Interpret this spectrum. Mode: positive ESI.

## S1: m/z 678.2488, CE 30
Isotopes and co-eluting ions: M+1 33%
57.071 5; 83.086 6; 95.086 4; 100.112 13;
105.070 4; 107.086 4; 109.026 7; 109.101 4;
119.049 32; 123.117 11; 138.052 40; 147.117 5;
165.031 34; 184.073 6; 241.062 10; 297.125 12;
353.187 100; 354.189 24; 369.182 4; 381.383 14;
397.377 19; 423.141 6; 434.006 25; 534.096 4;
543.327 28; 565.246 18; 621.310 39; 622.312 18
Fragments with one fitting formula: 147.117 C11H15+, 100.112 C6H14N+, 83.086 C6H11+. No confident formula. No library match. It comes off at 14.9 min.

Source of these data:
Species: Cricetulus griseus
Mass spectrometer: Thermo Q Exactive Orbitrap
Sample: material: Golgi membrane from CHO cells; extract: acidified chloroform/methanol (1:2); chromatography: Reversed phase; ACQUITY BEH C8 column (2.1 × 100 mm, 1.7 µm); Golgi membrane sample
Data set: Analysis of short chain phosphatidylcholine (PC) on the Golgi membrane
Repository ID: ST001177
